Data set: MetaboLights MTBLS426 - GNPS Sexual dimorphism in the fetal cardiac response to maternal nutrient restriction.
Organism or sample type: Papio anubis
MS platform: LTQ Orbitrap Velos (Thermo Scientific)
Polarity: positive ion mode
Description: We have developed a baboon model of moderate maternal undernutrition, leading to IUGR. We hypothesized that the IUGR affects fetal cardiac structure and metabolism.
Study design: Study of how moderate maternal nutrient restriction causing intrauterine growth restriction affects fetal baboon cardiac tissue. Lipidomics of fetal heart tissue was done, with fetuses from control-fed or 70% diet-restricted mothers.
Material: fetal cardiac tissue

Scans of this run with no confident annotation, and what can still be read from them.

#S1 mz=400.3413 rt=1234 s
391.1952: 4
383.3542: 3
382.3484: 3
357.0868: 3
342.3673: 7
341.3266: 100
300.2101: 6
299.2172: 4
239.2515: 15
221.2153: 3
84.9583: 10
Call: Ion formula probably C23H46NO4+. This scan alone may not settle the call.

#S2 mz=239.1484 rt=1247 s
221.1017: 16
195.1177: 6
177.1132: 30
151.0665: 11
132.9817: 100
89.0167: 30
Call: Composition C10H23O6+; not identified further. This scan alone may not settle the call. Some main peaks are unassigned, so the spectrum may be mixed.

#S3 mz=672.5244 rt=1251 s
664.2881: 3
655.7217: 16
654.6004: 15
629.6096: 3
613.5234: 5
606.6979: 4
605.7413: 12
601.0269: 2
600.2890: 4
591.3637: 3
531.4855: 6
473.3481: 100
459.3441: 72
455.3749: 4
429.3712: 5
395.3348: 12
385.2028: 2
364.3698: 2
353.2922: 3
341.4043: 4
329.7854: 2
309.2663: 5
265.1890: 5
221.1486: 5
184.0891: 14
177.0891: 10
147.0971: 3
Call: Composition C34H74NO11+; not identified further. This scan alone may not settle the call. Some main peaks are unassigned, so the spectrum may be mixed.

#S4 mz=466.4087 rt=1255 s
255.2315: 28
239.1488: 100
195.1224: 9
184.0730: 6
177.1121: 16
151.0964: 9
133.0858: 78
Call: Tentatively CCCCCCCCCCCCCCCOCCOCCOCCOCCOCCO or a related isomer (C25H52O6, [M+NH4]+). Class: Organooxygen compounds.
Assigned peaks: 151.0964 C6H15O4+; 195.1224 C8H19O5+; 239.1488 C10H23O6+; 255.2315 C16H31O2+
Possible structures for C25H52O6 [M+NH4]+ (probability): CCCCCCCCCCCCCCCOCCOCCOCCOCCOCCO: 0.54; something else: 0.46

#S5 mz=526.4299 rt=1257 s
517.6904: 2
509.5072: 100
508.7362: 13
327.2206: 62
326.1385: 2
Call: Composition C27H60NO8+; not identified further. This scan alone may not settle the call. Some main peaks are unassigned, so the spectrum may be mixed.

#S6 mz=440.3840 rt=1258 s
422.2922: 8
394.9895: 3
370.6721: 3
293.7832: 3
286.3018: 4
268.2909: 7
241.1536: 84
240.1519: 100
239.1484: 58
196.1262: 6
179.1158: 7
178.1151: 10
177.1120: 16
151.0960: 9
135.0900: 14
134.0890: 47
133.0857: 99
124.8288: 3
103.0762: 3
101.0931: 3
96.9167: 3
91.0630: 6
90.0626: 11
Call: Tentative formulas, best first: C25H50N3O3+, score 0.09. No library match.

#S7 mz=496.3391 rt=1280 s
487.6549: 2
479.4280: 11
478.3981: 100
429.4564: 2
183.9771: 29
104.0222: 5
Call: Composition C24H51NO7P+; not identified further. This scan alone may not settle the call. Some main peaks are unassigned, so the spectrum may be mixed.

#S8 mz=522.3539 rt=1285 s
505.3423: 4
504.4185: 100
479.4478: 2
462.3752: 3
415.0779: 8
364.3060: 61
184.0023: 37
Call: Ion formula probably C26H53NO7P+. Some main peaks are unassigned, so the spectrum may be mixed.

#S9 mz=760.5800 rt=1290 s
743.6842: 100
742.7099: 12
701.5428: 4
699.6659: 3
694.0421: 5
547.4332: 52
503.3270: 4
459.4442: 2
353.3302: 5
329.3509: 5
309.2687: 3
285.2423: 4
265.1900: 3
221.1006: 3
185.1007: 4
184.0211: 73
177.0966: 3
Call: Ion formula probably C42H83NO8P+.

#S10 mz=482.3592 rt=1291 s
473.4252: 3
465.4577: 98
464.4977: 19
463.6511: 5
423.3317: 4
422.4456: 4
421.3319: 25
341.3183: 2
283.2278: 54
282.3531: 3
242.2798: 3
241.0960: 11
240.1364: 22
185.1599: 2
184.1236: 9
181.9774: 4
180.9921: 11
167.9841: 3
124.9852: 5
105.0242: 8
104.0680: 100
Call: Composition C24H53NO6P+; not identified further. This scan alone may not settle the call.

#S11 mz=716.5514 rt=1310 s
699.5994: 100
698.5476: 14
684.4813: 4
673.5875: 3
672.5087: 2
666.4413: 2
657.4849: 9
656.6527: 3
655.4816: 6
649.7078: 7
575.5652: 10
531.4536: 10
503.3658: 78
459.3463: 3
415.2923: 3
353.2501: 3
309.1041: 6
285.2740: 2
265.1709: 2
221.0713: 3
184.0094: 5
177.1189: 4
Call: Composition C36H78NO12+; not identified further. This scan alone may not settle the call.

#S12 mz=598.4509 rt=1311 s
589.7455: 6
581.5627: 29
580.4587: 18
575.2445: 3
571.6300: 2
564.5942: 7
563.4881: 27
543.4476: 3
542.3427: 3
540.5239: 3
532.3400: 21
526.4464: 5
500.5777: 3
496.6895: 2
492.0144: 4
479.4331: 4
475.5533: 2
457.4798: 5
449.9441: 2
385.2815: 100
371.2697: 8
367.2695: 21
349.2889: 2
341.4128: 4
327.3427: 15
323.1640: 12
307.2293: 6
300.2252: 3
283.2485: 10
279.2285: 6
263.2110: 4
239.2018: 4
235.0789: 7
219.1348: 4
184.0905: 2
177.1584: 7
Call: Composition C30H64NO10+; not identified further. This scan alone may not settle the call.

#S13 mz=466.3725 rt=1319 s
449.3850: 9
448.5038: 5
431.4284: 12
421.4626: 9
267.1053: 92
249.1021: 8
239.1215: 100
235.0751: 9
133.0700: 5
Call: Ion formula probably C24H52NO7+. This scan alone may not settle the call. Some main peaks are unassigned, so the spectrum may be mixed.

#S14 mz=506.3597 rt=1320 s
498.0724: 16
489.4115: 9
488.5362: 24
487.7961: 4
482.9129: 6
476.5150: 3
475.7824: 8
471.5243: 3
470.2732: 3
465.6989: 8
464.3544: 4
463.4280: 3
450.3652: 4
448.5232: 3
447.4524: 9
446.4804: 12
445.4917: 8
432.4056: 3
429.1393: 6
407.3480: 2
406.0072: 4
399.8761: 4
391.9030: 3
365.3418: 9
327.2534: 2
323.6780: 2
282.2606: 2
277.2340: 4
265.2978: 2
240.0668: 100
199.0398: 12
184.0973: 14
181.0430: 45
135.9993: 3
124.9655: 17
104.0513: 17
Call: Composition C26H53NO6P+; not identified further. This scan alone may not settle the call.

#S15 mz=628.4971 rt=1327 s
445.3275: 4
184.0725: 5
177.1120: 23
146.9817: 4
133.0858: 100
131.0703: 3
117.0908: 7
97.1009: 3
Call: Likely formula C32H66O10 ([M+NH4]+, ion C32H70NO10+). Class: Organooxygen compounds.
Assigned peaks: 117.0908 C6H13O2+; 133.0858 C6H13O3+; 177.1120 C8H17O4+
Possible structures for C32H66O10 [M+NH4]+ (probability): CCCCCCCCCCCCCCOCCOCCOCCOCCOCCOCCOCCOCCOCCO: 0.51; something else: 0.49
